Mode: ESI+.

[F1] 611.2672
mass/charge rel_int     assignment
126.0220    78          C2H8NO3S+
143.0857    11          C11H11+
157.1013    13          C12H13+
169.1009    11          C13H13+
180.1016    13          C10H14NO2+
183.1166    14          C14H15+
199.1477    12          C15H19+
208.0644    23          C7H14NO4S+
209.1324    15
227.1426    11          C16H19O+
235.1478    13
317.2264    11
335.2367    46
460.2506    31          C23H40O7S+•
478.2624    100
496.2740    31
514.2827    49          C26H44NO7S+ (loss of H3NO3S)
531.3067    13
Interpretation: Ion C26H47N2O10S2+, likely [M+NH4]+ of C26H43NO10S2; structure open. Estimated probability 0.85. Elutes at 329 s.
Chance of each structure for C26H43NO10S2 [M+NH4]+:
CC(CCC(=O)NCCS(=O)(=O)O)C1CCC2C3C(=O)CC4CC(OS(=O)(=O)O)CCC4(C)C3CC(O)C12C (in silico), p=6%
CC(CCC(=O)NCCS(=O)(=O)O)C1CCC2C3C(OS(=O)(=O)O)CC4CC(=O)CCC4(C)C3CC(O)C12C (in silico), p=4%
none of these, p=90%

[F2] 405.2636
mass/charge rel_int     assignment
81.0699     14          C6H9+
93.0699     10          C7H9+
95.0855     10          C7H11+
97.0648     43          C6H9O+
105.0699    10          C8H9+
119.0857    11          C9H11+
121.0649    10          C8H9O+
131.0855    9           C10H11+
145.1014    12          C11H13+
183.1170    13          C14H15+
209.1321    34          C16H17+
241.1588    13          C17H21O+
253.1590    19
268.1823    17          C19H24O+•
333.2211    23          C24H29O+ (loss of H8O4)
351.2312    34          C24H31O2+ (loss of 3 H2O)
369.2418    74          C24H33O3+ (loss of 2 H2O)
405.2638    100         C24H37O5+ (precursor)
Interpretation: [M+H]+ of C24H36O5; a weak lead is 7alpha,12alpha-dihydroxy-3-oxochol-4-en-24-oate, CC(CCC(=O)O)C1CCC2C3C(O)CC4=CC(=O)CCC4(C)C3CC(O)C12C or something close to it. Class: Steroids and steroid derivatives. Estimated probability 0.51. Elutes at 334 s.
Chance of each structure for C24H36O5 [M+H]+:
7alpha,12alpha-dihydroxy-3-oxochol-4-en-24-oate, CC(CCC(=O)O)C1CCC2C3C(O)CC4=CC(=O)CCC4(C)C3CC(O)C12C, p=36%
3alpha,12alpha-Dihydroxy-6-oxo-5beta-chol-7-en-24-oic Acid, CC(CCC(=O)O)C1CCC2C3=CC(=O)C4CC(O)CCC4(C)C3CC(O)C21C, p=12%
none of these, p=52%

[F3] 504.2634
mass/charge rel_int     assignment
79.0542     11          C6H7+
81.0699     20          C6H9+
84.0807     13
86.0964     14
93.0700     13          C7H9+
95.0855     14          C7H11+
105.0698    14          C8H9+
107.0854    20          C8H11+
109.1012    12          C8H13+
119.0854    11          C9H11+
143.0859    11          C11H11+
145.1013    14          C11H13+
157.1006    14          C12H13+
159.1160    18          C12H15+
353.2470    52
371.2572    100
389.2705    11
424.3032    36
Interpretation: Ion formula C24H42NO8S+; adduct and structure open. Class: Steroids and steroid derivatives. Estimated probability 0.94. Elutes at 335 s.

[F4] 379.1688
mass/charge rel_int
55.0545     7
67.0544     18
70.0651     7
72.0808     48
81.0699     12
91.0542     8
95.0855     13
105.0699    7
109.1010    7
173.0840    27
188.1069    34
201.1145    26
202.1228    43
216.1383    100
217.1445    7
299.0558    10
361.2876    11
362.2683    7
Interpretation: Candidate ion formulas, none certain: C19H27N2O4S+, score 0.65. The first would be C19H26N2O4S as [M+H]+. Under C19H27N2O4S+: fragments: 216.1383 C14H18NO+, 202.1228 C13H16NO+, 188.1069 C12H14NO+, 109.1010 C8H13+, 105.0699 C8H9+, 95.0855 C7H11+, 91.0542 C7H7+, 81.0699 C6H9+, 72.0808 C4H10N+, 70.0651 C4H8N+, 67.0544 C5H7+, 55.0545 C4H7+. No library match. Elutes at 327 s.

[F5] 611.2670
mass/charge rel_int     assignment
119.0856    12          C9H11+
126.0220    89          C2H8NO3S+
145.1010    12          C11H13+
157.1011    14          C12H13+
183.1165    12          C14H15+
208.0636    24          C7H14NO4S+
209.1331    20          C16H17+
227.1423    23          C16H19O+
235.1482    12
253.1585    12
317.2270    18          C24H29+
335.2372    61
353.2465    16
460.2509    38
478.2622    100
496.2727    26
514.2828    60          C26H44NO7S+ (loss of H3NO3S)
531.3071    14
Interpretation: Ion C26H47N2O10S2+, likely [M+NH4]+ of C26H43NO10S2; structure open. Estimated probability 0.85. Elutes at 333 s.
Chance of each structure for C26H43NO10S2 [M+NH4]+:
CC(CCC(=O)NCCS(=O)(=O)O)C1CCC2C3C(=O)CC4CC(OS(=O)(=O)O)CCC4(C)C3CC(O)C12C (in silico), p=6%
CC(CCC(=O)NCCS(=O)(=O)O)C1CCC2C3C(OS(=O)(=O)O)CC4CC(=O)CCC4(C)C3CC(O)C12C (in silico), p=4%
none of these, p=90%

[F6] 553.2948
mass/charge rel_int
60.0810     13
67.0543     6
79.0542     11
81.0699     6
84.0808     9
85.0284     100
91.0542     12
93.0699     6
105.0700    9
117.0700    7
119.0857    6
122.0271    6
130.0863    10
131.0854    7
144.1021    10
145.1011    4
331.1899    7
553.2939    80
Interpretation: Candidate ion formulas, none certain: C28H45N2O7S+, score 0.64. Under C28H45N2O7S+: assigned ions: 331.1899 C20H27O4+, 145.1011 C11H13+, 144.1021 C7H14NO2+, 131.0854 C10H11+, 130.0863 C6H12NO2+, 122.0271 C3H8NO2S+, 119.0857 C9H11+, 117.0700 C9H9+, 105.0700 C8H9+, 93.0699 C7H9+, 91.0542 C7H7+, 85.0284 C4H5O2+, 84.0808 C5H10N+, 81.0699 C6H9+, 79.0542 C6H7+, 67.0543 C5H7+, 60.0810 C3H10N+. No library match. Elutes at 337 s.

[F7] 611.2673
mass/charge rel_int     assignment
126.0219    81          C2H8NO3S+
157.1011    15          C12H13+
169.1016    12          C13H13+
180.1021    37          C10H14NO2+
183.1166    13          C14H15+
199.1490    10          C15H19+
208.0636    21          C7H14NO4S+
209.1325    19
227.1433    16          C16H19O+
235.1485    14
317.2259    19
335.2363    46
353.2469    14
460.2497    36          C23H40O7S+•
478.2616    100
496.2725    22
514.2828    61          C26H44NO7S+ (loss of H3NO3S)
531.3101    16          C26H47N2O7S+ (loss of SO3)
Interpretation: Ion C26H47N2O10S2+, likely [M+NH4]+ of C26H43NO10S2; structure open. Estimated probability 0.85. Elutes at 322 s.
Chance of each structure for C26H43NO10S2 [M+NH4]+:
CC(CCC(=O)NCCS(=O)(=O)O)C1CCC2C3C(=O)CC4CC(OS(=O)(=O)O)CCC4(C)C3CC(O)C12C (in silico), p=6%
CC(CCC(=O)NCCS(=O)(=O)O)C1CCC2C3C(OS(=O)(=O)O)CC4CC(=O)CCC4(C)C3CC(O)C12C (in silico), p=4%
none of these, p=90%

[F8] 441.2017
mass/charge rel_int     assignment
81.0697     4           C6H9+
84.0807     5           C5H10N+
85.0284     4           C4H5O2+
91.0542     5           C7H7+ benzyl/tropylium
98.9842     6
117.0335    21          C8H5O+
145.0283    59          C9H5O2+
149.0601    6           C9H9O2+ from *C=Cc1ccc(O)c(OC)c1
155.0107    9
177.0546    100         C10H9O3+ feruloyl acylium
265.1542    32          C14H21N2O3+ from *NCCCCNC(=O)C=Cc1ccc(O)c(OC)c1
Interpretation: [M+H]+ of C24H28N2O6, probably Diferuloyl putrescine, COc1cc(C=CC(=O)NCCCCNC(=O)C=Cc2ccc(O)c(OC)c2)ccc1O. Class: Cinnamic acids and derivatives. Estimated probability 0.84. Elutes at 315 s.
Chance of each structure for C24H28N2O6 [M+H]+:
Diferuloyl putrescine, COc1cc(C=CC(=O)NCCCCNC(=O)C=Cc2ccc(O)c(OC)c2)ccc1O, p=84%
none of these, p=16%

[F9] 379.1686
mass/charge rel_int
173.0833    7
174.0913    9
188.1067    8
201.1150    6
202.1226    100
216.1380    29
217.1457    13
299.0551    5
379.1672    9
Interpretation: Candidate ion formulas, none certain: C19H27N2O4S+, score 0.64. The first would be C19H26N2O4S as [M+H]+. Under C19H27N2O4S+: assigned ions: 216.1380 C14H18NO+, 202.1226 C13H16NO+, 188.1067 C12H14NO+, 174.0913 C11H12NO+. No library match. Elutes at 324 s.

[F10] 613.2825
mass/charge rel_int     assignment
119.0856    11          C9H11+
126.0219    74          C2H8NO3S+
133.1010    10          C10H13+
145.1011    12          C11H13+
157.1010    12          C12H13+
159.1167    14          C12H15+
185.1324    10          C14H17+
199.1482    15          C15H19+
208.0639    14          C7H14NO4S+
209.1323    23
213.1635    10          C16H21+
227.1431    17          C16H19O+
319.2418    21
337.2520    30
462.2668    100
480.2775    52
498.2880    39
516.2990    16          C26H46NO7S+ (loss of H3NO3S)
Interpretation: Ion formula C26H49N2O10S2+; adduct and structure open. Class: Steroids and steroid derivatives. Estimated probability 0.97. Elutes at 319 s.

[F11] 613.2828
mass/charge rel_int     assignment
95.0856     9           C7H11+
119.0858    10          C9H11+
126.0220    67          C2H8NO3S+
145.1010    10          C11H13+
157.1012    11          C12H13+
159.1168    13          C12H15+
185.1328    9           C14H17+
199.1481    12          C15H19+
208.0639    12          C7H14NO4S+
209.1325    20
213.1633    9           C16H21+
227.1430    15          C16H19O+
319.2419    20
337.2524    31
462.2668    100
480.2772    54
498.2879    41
516.2991    15          C26H46NO7S+ (loss of H3NO3S)
Interpretation: Ion formula C26H49N2O10S2+; adduct and structure open. Class: Steroids and steroid derivatives. Estimated probability 0.97. Elutes at 337 s.

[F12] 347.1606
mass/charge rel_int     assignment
55.0545     18          C4H7+
67.0543     37          C5H7+
69.0699     22          C5H9+
79.0543     22          C6H7+
81.0699     57          C6H9+
91.0542     18          C7H7+
93.0698     29          C7H9+
95.0855     36          C7H11+
107.0855    16          C8H11+
109.1013    20          C8H13+
121.1011    18          C9H13+
241.0968    26          C14H13N2O2+
255.1128    15          C15H15N2O2+ (loss of C3H8O3)
275.2006    70
283.1076    41          C16H15N2O3+ (loss of C2H8O2)
293.2110    100
311.2208    18
315.1330    23          C17H19N2O4+ (loss of CH4O)
Interpretation: Tentative composition C18H23N2O5+. The call may need more than this one scan. Estimated probability 0.76. Elutes at 316 s.

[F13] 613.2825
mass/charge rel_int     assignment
81.0699     11          C6H9+
107.0856    10          C8H11+
126.0220    72          C2H8NO3S+
131.0855    10          C10H11+
145.1012    12          C11H13+
157.1011    15          C12H13+
159.1169    14          C12H15+
199.1481    15          C15H19+
208.0636    16          C7H14NO4S+
209.1325    23
213.1637    12          C16H21+
227.1432    18          C16H19O+
319.2421    21
337.2522    33
462.2669    100
480.2774    53
498.2879    40
516.2980    16          C26H46NO7S+ (loss of H3NO3S)
Interpretation: Ion formula C26H49N2O10S2+; adduct and structure open. Class: Steroids and steroid derivatives. Estimated probability 0.97. Elutes at 322 s.

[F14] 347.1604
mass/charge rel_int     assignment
55.0545     14          C4H7+
67.0543     31          C5H7+
69.0700     16          C5H9+
79.0542     18          C6H7+
81.0699     39          C6H9+
91.0541     15          C7H7+
93.0700     22          C7H9+
95.0856     25          C7H11+
109.1010    16          C8H13+
121.1012    15          C9H13+
227.1180    21          C14H15N2O+
240.0881    14
241.0972    47          C14H13N2O2+
255.1127    83          C15H15N2O2+ (loss of C3H8O3)
275.2004    50
283.1076    100         C16H15N2O3+ (loss of C2H8O2)
293.2108    69
315.1336    58          C17H19N2O4+ (loss of CH4O)
Interpretation: Ion C18H23N2O5+, likely [M+H]+ of C18H22N2O5; structure open. This scan alone may not settle the call. Estimated probability 0.85. Elutes at 320 s.

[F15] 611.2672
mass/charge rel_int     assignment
119.0855    12          C9H11+
126.0221    73          C2H8NO3S+
157.1012    17          C12H13+
180.1020    19          C10H14NO2+
185.1321    11          C14H17+
208.0638    20          C7H14NO4S+
209.1327    16
227.1429    13          C16H19O+
235.1486    13          C18H19+
303.1705    11          C17H23N2O3+
317.2261    16
335.2364    46
353.2473    10
460.2504    32          C23H40O7S+•
478.2617    100
496.2737    23
514.2838    54          C26H44NO7S+ (loss of H3NO3S)
531.3091    16          C26H47N2O7S+ (loss of SO3)
Interpretation: Ion C26H47N2O10S2+, likely [M+NH4]+ of C26H43NO10S2; structure open. Estimated probability 0.85. Elutes at 315 s.
Chance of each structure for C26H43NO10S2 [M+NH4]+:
CC(CCC(=O)NCCS(=O)(=O)O)C1CCC2C3C(=O)CC4CC(OS(=O)(=O)O)CCC4(C)C3CC(O)C12C (in silico), p=6%
CC(CCC(=O)NCCS(=O)(=O)O)C1CCC2C3C(OS(=O)(=O)O)CC4CC(=O)CCC4(C)C3CC(O)C12C (in silico), p=4%
none of these, p=90%

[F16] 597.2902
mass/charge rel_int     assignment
67.0543     10          C5H7+
93.0699     13          C7H9+
95.0856     20          C7H11+
105.0700    11          C8H9+
107.0854    18          C8H11+
119.0859    10          C9H11+
121.1015    11          C9H13+
126.0220    57          C2H8NO3S+
133.1016    10          C10H13+
147.1172    10          C11H15+
167.0715    10
175.1478    12          C13H19+
189.1633    13          C14H21+
211.1472    10          C16H19+
462.2653    15
463.2698    23
464.2822    100
482.2913    19
Interpretation: Ion formula C26H49N2O9S2+; adduct and structure open. Class: Steroids and steroid derivatives. Estimated probability 0.99. Elutes at 335 s.

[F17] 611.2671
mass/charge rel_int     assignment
81.0697     12          C6H9+
126.0220    82          C2H8NO3S+
157.1014    14          C12H13+
180.1019    83          C10H14NO2+
185.1321    13          C14H17+
199.1481    11          C15H19+
208.0640    21          C7H14NO4S+
209.1323    16
227.1428    12          C16H19O+
235.1477    15
317.2264    23
335.2365    52
353.2488    15          C24H33O2+
460.2510    40
478.2616    100
496.2724    28
514.2823    52          C26H44NO7S+ (loss of H3NO3S)
531.3080    19          C26H47N2O7S+ (loss of SO3)
Interpretation: Ion C26H47N2O10S2+, likely [M+NH4]+ of C26H43NO10S2; structure open. Estimated probability 0.84. Elutes at 318 s.
Chance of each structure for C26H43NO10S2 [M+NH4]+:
CC(CCC(=O)NCCS(=O)(=O)O)C1CCC2C3C(=O)CC4CC(OS(=O)(=O)O)CCC4(C)C3CC(O)C12C (in silico), p=6%
CC(CCC(=O)NCCS(=O)(=O)O)C1CCC2C3C(OS(=O)(=O)O)CC4CC(=O)CCC4(C)C3CC(O)C12C (in silico), p=4%
none of these, p=90%

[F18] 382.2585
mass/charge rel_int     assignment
60.0809     13          C3H10N+
67.0542     14          C5H7+
69.0699     13          C5H9+
79.0541     14          C6H7+
81.0700     14          C6H9+
85.0283     19          C4H5O2+
91.0542     21          C7H7+
93.0699     16          C7H9+
95.0854     22          C7H11+
105.0698    12          C8H9+
119.0859    18          C9H11+
133.1012    8           C10H13+
135.1169    8           C10H15+
161.1329    10          C12H17+
182.0495    100
194.0494    25
250.1121    53
382.2586    80          C21H36NO5+ (precursor)
Interpretation: Ion formula C21H36NO5+; adduct and structure open. This scan alone may not settle the call. Estimated probability 0.96. Elutes at 325 s.

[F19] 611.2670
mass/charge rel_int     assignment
126.0219    100         C2H8NO3S+
157.1013    18          C12H13+
180.1024    30          C10H14NO2+
183.1171    13          C14H15+
199.1481    17          C15H19+
208.0631    30
209.1323    19
225.1633    13          C17H21+
227.1424    15          C16H19O+
253.1580    13
317.2253    24
335.2361    68
353.2474    13
460.2501    40          C23H40O7S+•
478.2609    97
496.2739    32
514.2822    67          C26H44NO7S+ (loss of H3NO3S)
531.3101    19          C26H47N2O7S+ (loss of SO3)
Interpretation: Ion C26H47N2O10S2+, likely [M+NH4]+ of C26H43NO10S2; structure open. Estimated probability 0.85. Elutes at 326 s.
Chance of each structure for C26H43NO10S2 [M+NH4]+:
CC(CCC(=O)NCCS(=O)(=O)O)C1CCC2C3C(=O)CC4CC(OS(=O)(=O)O)CCC4(C)C3CC(O)C12C (in silico), p=6%
CC(CCC(=O)NCCS(=O)(=O)O)C1CCC2C3C(OS(=O)(=O)O)CC4CC(=O)CCC4(C)C3CC(O)C12C (in silico), p=4%
none of these, p=90%

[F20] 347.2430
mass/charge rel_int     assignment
55.0545     14          C4H7+
67.0543     30          C5H7+
69.0699     19          C5H9+
79.0542     20          C6H7+
81.0699     42          C6H9+
91.0542     16          C7H7+
93.0699     24          C7H9+
95.0855     33          C7H11+
105.0699    12          C8H9+
107.0857    13          C8H11+
109.1012    18          C8H13+
121.1012    16          C9H13+
133.1011    13          C10H13+
241.0969    13
275.2004    60          C18H27O2+ (loss of H8O4)
283.1074    16
293.2110    100         C18H29O3+ (loss of 3 H2O)
311.2213    17          C18H31O4+ (loss of 2 H2O)
Interpretation: Ion C18H35O6+, likely [M+H]+ of C18H34O6; structure open. Class: Fatty Acyls. Estimated probability 0.97. Elutes at 317 s.
Chance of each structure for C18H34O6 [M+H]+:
Phloionic acid, O=C(O)CCCCCCCC(O)C(O)CCCCCCCC(=O)O, p=30%
none of these, p=70%

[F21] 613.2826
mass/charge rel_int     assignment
81.0698     11          C6H9+
105.0699    12          C8H9+
119.0856    11          C9H11+
126.0220    72          C2H8NO3S+
157.1013    11          C12H13+
159.1169    13          C12H15+
185.1324    11          C14H17+
199.1481    13          C15H19+
208.0640    13          C7H14NO4S+
209.1323    23
213.1638    11          C16H21+
227.1430    17          C16H19O+
319.2419    21
337.2518    33
462.2666    100
480.2774    56
498.2878    38
516.2980    16          C26H46NO7S+ (loss of H3NO3S)
Interpretation: Ion formula C26H49N2O10S2+; adduct and structure open. Class: Steroids and steroid derivatives. Estimated probability 0.97. Elutes at 334 s.

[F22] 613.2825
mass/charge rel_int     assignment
81.0698     9           C6H9+
107.0855    9           C8H11+
126.0220    59          C2H8NO3S+
145.1013    10          C11H13+
157.1010    11          C12H13+
159.1168    13          C12H15+
185.1326    9           C14H17+
199.1481    13          C15H19+
208.0638    12          C7H14NO4S+
209.1324    22
213.1635    10          C16H21+
227.1432    16          C16H19O+
319.2419    20
337.2521    34
462.2667    100
480.2773    53
498.2879    39
516.2988    15          C26H46NO7S+ (loss of H3NO3S)
Interpretation: Ion formula C26H49N2O10S2+; adduct and structure open. Class: Steroids and steroid derivatives. Estimated probability 0.97. Elutes at 326 s.

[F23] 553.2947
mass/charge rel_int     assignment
60.0810     17          C3H10N+
67.0543     12          C5H7+
79.0542     16          C6H7+
81.0698     7           C6H9+
84.0443     17          C4H6NO+
84.0808     7           C5H10N+
85.0284     61          C4H5O2+
91.0542     17          C7H7+
93.0700     10          C7H9+
105.0699    12          C8H9+
117.0698    16          C9H9+
119.0857    7           C9H11+
122.0270    8           C3H8NO2S+
130.0499    17          C5H8NO3+
131.0856    12          C10H11+
144.1021    12          C7H14NO2+
145.1012    7           C11H13+
553.2936    100         C26H46N2NaO7S+ (precursor)
Interpretation: Tentative composition C26H46N2NaO7S+. This ion alone may not settle the call. Estimated probability 0.69. Elutes at 326 s.

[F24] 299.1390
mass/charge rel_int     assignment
57.0701     4           C4H9+
67.0542     4           C5H7+
81.0700     4           C6H9+
95.0856     4           C7H11+
116.0707    3           C5H10NO2+
197.1073    6           C13H13N2+
211.1230    11          C14H15N2+ (loss of C3H4O3)
212.1306    5           C14H16N2+•
225.1019    11          C14H13N2O+ (loss of C3H6O2)
239.0695    3           C15H11O3+ (loss of C2H8N2)
239.1182    10          C15H15N2O+ (loss of C2H4O2)
240.1254    7           C15H16N2O+•
243.1012    5           C15H15O3+ (loss of C2H4N2)
256.0730    10
257.1290    5           C15H17N2O2+ (loss of C2H2O)
271.1430    10
284.0681    16
299.1390    100         C17H19N2O3+ (precursor)
Interpretation: Tentative composition C17H19N2O3+. Estimated probability 0.55. Elutes at 316 s.

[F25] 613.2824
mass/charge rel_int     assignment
95.0856     10          C7H11+
105.0699    10          C8H9+
119.0856    10          C9H11+
126.0219    73          C2H8NO3S+
145.1013    9           C11H13+
157.1011    12          C12H13+
159.1167    12          C12H15+
199.1481    12          C15H19+
208.0637    15          C7H14NO4S+
209.1324    25
213.1640    11          C16H21+
227.1432    17          C16H19O+
319.2419    19
337.2520    36
462.2668    100
480.2775    54
498.2880    40
516.2985    17          C26H46NO7S+ (loss of H3NO3S)
Interpretation: Ion formula C26H49N2O10S2+; adduct and structure open. Class: Steroids and steroid derivatives. Estimated probability 0.97. Elutes at 315 s.

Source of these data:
Source: Mus musculus
MS platform: Q Exactive
Method: Q Exactive
Strain: C57BL/6J
Material: feces
Dataset: Hyperglycemic Gut Antibiotic Resilience
Repository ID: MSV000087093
